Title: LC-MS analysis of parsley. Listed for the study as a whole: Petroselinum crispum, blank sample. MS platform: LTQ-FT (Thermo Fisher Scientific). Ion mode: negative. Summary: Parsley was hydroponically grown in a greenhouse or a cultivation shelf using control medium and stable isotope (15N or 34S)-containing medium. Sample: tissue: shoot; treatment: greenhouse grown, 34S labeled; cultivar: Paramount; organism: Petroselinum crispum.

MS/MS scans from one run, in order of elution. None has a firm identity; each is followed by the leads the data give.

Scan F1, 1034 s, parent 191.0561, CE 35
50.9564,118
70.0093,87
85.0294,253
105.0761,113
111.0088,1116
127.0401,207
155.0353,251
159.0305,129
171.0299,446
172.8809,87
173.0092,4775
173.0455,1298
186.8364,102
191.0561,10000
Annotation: The ion is C7H11O6-. The spectrum may be mixed.

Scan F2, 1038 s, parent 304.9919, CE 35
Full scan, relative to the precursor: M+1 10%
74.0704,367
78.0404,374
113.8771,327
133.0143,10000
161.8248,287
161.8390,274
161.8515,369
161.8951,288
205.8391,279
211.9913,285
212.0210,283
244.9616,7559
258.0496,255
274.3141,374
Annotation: Likely inorganic or metal-containing ion. This scan alone may not settle the call.

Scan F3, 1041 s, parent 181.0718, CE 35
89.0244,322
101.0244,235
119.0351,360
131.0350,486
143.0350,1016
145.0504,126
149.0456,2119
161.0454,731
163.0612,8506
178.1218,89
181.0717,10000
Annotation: [M-H]- of C6H14O6; probably Mannitol, OCC(O)C(O)C(O)C(O)CO or a near isomer. Class: Organooxygen compounds.
Ranked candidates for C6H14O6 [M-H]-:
  89% Mannitol, OCC(O)C(O)C(O)C(O)CO
  11% not listed
Assigned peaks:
  181.0717 C6H13O6- precursor
  163.0612 C6H11O5- (H2O lost)
  149.0456 C5H9O5- (CH4O lost)
  131.0350 C5H7O4- (CH6O2 lost)
  119.0351 C4H7O4- (C2H6O2 lost)

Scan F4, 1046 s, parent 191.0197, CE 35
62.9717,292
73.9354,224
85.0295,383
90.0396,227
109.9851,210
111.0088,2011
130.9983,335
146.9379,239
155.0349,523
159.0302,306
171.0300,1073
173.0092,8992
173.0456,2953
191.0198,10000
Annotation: [M-H]- of C6H8O7; a weak lead is Citric acid, O=C(O)CC(O)(CC(=O)O)C(=O)O or something close to it. The spectrum may be mixed.
Ranked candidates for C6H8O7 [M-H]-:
  29% Citric acid, O=C(O)CC(O)(CC(=O)O)C(=O)O
  7% 2-(dioxiran-3-ylmethyl)-2-hydroxybutanedioic acid, O=C(O)CC(O)(CC1OO1)C(=O)O
  4% 1-hydroxypropane-1,1,3-tricarboxylic acid, O=C(O)CCC(O)(C(=O)O)C(=O)O
  3% 2-[(3R)-3,5,5-trihydroxy-2-oxooxolan-3-yl]acetic acid, O=C(O)CC1(O)CC(O)(O)OC1=O
  57% not listed
Assigned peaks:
  191.0198 C6H7O7- precursor
  173.0092 C6H5O6- (H2O lost)
  111.0088 C5H3O3- (CH4O4 lost)
  85.0295 C4H5O2-

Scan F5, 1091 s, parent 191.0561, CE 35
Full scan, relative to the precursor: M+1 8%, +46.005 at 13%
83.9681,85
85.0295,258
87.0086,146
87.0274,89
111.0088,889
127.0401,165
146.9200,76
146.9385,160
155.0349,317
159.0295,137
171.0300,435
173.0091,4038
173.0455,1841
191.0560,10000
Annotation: The ion is C7H11O6-.

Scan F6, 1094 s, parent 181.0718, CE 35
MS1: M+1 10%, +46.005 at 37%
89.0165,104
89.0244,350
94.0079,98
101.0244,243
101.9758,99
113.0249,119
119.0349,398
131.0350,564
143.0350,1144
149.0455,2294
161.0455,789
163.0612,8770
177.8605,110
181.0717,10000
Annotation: [M-H]- of C6H14O6; probably Mannitol, OCC(O)C(O)C(O)C(O)CO or a near isomer. Class: Organooxygen compounds.
Ranked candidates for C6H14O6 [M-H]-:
  89% Mannitol, OCC(O)C(O)C(O)C(O)CO
  11% not listed
Assigned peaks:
  181.0717 C6H13O6- precursor
  163.0612 C6H11O5- (H2O lost)
  149.0455 C5H9O5- (CH4O lost)
  131.0350 C5H7O4- (CH6O2 lost)
  119.0349 C4H7O4- (C2H6O2 lost)

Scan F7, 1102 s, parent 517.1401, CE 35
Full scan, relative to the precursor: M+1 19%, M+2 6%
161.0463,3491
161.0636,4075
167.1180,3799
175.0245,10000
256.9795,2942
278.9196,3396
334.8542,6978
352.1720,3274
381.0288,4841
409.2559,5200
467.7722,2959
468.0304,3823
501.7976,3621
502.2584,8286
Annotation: The ion is C18H29O17-. Much of the strong signal is not assigned to this ion.

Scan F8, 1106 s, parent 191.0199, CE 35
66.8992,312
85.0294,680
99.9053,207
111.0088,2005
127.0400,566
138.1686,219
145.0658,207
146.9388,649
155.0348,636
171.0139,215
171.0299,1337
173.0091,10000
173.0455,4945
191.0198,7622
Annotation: The ion is C6H7O7-. This scan alone may not settle the call. The spectrum may be mixed.
Ranked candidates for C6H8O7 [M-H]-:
  24% Citric acid, O=C(O)CC(O)(CC(=O)O)C(=O)O
  9% Glucaro-1,4-lactone, O=C1OC(C(O)C(=O)O)C(O)C1O
  67% not listed
Assigned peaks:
  191.0198 C6H7O7- precursor
  173.0091 C6H5O6- (H2O lost)
  111.0088 C5H3O3- (CH4O4 lost)
  85.0294 C4H5O2-

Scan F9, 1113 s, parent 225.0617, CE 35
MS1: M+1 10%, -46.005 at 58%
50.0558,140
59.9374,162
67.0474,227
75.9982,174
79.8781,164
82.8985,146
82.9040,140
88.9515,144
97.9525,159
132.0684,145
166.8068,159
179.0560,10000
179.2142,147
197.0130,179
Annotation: Best ion formula, uncertain: C7H13O8-.
Assigned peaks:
  179.0560 C6H11O6- (CH2O2 lost)

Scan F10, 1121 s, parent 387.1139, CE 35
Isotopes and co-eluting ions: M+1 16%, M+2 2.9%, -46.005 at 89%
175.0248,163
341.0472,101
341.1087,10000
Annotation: Best ion formula, uncertain: C13H23O13-.
Assigned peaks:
  341.1087 C12H21O11- (CH2O2 lost)

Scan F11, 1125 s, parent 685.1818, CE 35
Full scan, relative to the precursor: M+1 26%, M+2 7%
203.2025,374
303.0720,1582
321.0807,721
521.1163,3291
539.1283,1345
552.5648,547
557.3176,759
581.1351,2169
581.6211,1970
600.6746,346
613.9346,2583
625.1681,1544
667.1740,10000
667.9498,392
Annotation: Precursor loses H2O to 667.1740. Candidate ion formulas, none certain: C39H29N2O10- (52% of fragment height). Top candidate: [M-H]- of C39H30N2O10. If C39H29N2O10-: main product ions: 667.1740 C39H27N2O9-, 581.1351 C35H21N2O7-, 303.0720 C12H15O9-. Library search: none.

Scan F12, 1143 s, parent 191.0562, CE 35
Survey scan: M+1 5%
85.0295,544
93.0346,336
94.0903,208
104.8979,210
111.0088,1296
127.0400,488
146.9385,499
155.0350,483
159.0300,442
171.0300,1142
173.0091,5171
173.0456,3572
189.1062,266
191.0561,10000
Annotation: The ion is C7H11O6-.

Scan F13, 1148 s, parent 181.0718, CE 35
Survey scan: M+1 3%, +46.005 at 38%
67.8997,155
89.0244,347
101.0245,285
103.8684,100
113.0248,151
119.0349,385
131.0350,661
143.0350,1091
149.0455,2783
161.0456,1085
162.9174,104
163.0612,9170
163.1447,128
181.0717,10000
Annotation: [M-H]- of C6H14O6; probably Mannitol, OCC(O)C(O)C(O)C(O)CO or a near isomer. Class: Organooxygen compounds.
Ranked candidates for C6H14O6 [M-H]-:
  89% Mannitol, OCC(O)C(O)C(O)C(O)CO
  11% not listed
Assigned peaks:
  181.0717 C6H13O6- precursor
  163.0612 C6H11O5- (H2O lost)
  149.0455 C5H9O5- (CH4O lost)
  131.0350 C5H7O4- (CH6O2 lost)
  119.0349 C4H7O4- (C2H6O2 lost)

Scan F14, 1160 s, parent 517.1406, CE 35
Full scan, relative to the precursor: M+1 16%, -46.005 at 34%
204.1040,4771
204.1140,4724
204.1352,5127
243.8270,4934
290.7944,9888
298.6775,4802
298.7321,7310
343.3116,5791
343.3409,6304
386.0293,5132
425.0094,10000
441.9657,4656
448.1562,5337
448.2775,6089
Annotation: Best ion formula, uncertain: C18H29O17-. This scan alone may not settle the call. Much of the strong signal is not assigned to this ion.

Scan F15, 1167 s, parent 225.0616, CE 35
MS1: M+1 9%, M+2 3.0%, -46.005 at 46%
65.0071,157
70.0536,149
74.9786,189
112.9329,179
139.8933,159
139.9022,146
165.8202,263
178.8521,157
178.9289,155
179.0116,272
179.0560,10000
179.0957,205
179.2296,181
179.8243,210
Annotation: Best ion formula, uncertain: C7H13O8-. This scan alone may not settle the call.
Assigned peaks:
  179.0560 C6H11O6- (CH2O2 lost)

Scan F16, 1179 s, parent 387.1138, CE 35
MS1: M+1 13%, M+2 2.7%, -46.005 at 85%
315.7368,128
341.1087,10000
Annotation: Best ion formula, uncertain: C13H23O13-.
Assigned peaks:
  341.1087 C12H21O11- (CH2O2 lost)

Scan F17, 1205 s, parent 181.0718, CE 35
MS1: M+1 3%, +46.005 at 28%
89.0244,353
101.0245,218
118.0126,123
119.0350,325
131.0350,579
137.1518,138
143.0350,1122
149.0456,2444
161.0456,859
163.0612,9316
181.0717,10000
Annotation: [M-H]- of C6H14O6; probably Mannitol, OCC(O)C(O)C(O)C(O)CO or a near isomer. Class: Organooxygen compounds.
Ranked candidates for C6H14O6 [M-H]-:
  89% Mannitol, OCC(O)C(O)C(O)C(O)CO
  11% not listed
Assigned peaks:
  181.0717 C6H13O6- precursor
  163.0612 C6H11O5- (H2O lost)
  149.0456 C5H9O5- (CH4O lost)
  131.0350 C5H7O4- (CH6O2 lost)

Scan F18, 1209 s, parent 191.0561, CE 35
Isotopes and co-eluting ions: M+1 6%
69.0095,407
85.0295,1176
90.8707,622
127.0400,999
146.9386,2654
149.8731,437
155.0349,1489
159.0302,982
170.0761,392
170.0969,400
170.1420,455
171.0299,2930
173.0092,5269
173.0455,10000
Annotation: Tentatively Quinic acid, O=C(O)C1(O)CC(O)C(O)C(O)C1 (C7H12O6, [M-H]-).
Ranked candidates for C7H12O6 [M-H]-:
  56% Quinic acid, O=C(O)C1(O)CC(O)C(O)C(O)C1
  4% 2-epi-5-epi-valiolone, O=C1CC(O)(CO)C(O)C(O)C1O
  40% not listed
Assigned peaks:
  173.0455 C7H9O5- (H2O lost)
  159.0302 C6H7O5- (CH4O lost)
  155.0349 C7H7O4- (2 H2O lost)
  127.0400 C6H7O3- (CH2O2 + H2O lost)
  85.0295 C4H5O2-

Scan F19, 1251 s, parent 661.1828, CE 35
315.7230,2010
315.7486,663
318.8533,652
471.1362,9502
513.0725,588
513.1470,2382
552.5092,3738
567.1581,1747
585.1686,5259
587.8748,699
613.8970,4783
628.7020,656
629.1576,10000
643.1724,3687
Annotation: Best ion formula, uncertain: C24H37O21-.
Assigned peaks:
  643.1724 C24H35O20- (H2O lost)
  629.1576 C23H33O20- (CH4O lost)
  585.1686 C22H33O18- (C2H4O3 lost)
  567.1581 C22H31O17- (C2H6O4 lost)
  513.1470 C19H29O16-
  513.0725 C17H21O18-
  471.1362 C17H27O15-

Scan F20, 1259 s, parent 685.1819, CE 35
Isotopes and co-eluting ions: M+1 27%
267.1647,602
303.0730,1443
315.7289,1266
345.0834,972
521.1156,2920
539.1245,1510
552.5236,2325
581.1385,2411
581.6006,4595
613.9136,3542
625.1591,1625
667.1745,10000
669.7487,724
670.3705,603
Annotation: Precursor loses C2H4O2 to 625.1591, C6H10O4 to 539.1245. No confident formula. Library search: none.

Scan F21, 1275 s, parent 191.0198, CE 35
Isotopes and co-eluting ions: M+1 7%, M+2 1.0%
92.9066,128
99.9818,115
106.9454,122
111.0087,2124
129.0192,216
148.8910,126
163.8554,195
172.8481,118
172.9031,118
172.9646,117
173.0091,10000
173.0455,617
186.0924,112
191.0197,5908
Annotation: Likely inorganic or metal-containing ion. This scan alone may not settle the call.

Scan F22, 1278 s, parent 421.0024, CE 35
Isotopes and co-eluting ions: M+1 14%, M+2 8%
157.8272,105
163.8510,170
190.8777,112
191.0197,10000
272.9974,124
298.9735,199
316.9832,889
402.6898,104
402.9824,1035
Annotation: Candidate ion formulas, none certain: C15H13BrF3N2O4- (67% of fragment height). Top candidate: [M-H]- of C15H14BrF3N2O4. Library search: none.

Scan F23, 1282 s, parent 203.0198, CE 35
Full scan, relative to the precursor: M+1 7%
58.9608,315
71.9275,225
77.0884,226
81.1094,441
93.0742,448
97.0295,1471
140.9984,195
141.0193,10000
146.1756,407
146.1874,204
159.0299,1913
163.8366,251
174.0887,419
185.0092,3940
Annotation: Precursor loses H2O to 185.0092, CO2 to 159.0299. Candidate ion formulas, none certain: C7H7O7- (49% of fragment height). Top candidate: [M-H]- of C7H8O7. If C7H7O7-: fragment formulas: 185.0092 C7H5O6-, 159.0299 C6H7O5-, 141.0193 C6H5O4-, 97.0295 C5H5O2-. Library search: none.

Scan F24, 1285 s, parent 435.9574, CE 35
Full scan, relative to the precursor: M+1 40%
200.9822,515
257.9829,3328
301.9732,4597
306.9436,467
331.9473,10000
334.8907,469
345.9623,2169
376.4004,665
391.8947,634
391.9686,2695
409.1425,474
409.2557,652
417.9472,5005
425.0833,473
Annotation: Likely inorganic or metal-containing ion.

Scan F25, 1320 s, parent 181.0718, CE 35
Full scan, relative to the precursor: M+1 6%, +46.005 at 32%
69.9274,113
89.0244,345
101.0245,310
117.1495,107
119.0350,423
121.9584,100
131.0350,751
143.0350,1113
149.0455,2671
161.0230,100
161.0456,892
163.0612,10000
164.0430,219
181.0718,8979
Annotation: [M-H]- of C6H14O6; probably Mannitol, OCC(O)C(O)C(O)C(O)CO or a near isomer. Class: Organooxygen compounds.
Ranked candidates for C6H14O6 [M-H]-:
  89% Mannitol, OCC(O)C(O)C(O)C(O)CO
  11% not listed
Assigned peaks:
  181.0718 C6H13O6- precursor
  163.0612 C6H11O5- (H2O lost)
  149.0455 C5H9O5- (CH4O lost)
  131.0350 C5H7O4- (CH6O2 lost)
  119.0350 C4H7O4- (C2H6O2 lost)

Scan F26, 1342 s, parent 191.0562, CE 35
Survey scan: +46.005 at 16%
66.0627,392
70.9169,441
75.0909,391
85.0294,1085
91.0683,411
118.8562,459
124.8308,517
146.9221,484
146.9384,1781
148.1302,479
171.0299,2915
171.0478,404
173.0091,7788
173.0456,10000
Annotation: Tentatively Quinic acid, O=C(O)C1(O)CC(O)C(O)C(O)C1 (C7H12O6, [M-H]-).

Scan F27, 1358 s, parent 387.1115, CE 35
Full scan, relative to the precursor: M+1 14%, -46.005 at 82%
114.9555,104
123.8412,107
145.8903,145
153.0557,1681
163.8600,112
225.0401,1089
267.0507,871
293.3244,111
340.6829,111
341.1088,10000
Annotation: Candidate ion formulas, none certain: C17H25O6P2- (76% of fragment height). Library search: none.

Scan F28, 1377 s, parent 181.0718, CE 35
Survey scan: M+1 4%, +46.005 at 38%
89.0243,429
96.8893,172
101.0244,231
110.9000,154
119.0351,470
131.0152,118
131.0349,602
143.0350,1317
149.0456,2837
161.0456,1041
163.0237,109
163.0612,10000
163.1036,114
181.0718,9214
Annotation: [M-H]- of C6H14O6; probably Mannitol, OCC(O)C(O)C(O)C(O)CO or a near isomer. Class: Organooxygen compounds.
Ranked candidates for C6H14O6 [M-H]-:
  89% Mannitol, OCC(O)C(O)C(O)C(O)CO
  11% not listed
Assigned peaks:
  181.0718 C6H13O6- precursor
  163.0612 C6H11O5- (H2O lost)
  149.0456 C5H9O5- (CH4O lost)
  131.0349 C5H7O4- (CH6O2 lost)
  119.0351 C4H7O4- (C2H6O2 lost)
  89.0243 C3H5O3- (C3H8O3 lost)

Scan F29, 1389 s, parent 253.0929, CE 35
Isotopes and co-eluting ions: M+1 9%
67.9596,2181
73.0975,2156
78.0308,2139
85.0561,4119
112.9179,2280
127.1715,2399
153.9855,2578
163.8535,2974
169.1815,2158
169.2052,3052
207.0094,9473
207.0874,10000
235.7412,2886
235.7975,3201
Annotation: Best ion formula, uncertain: C9H17O8-. Much of the strong signal is not assigned to this ion.
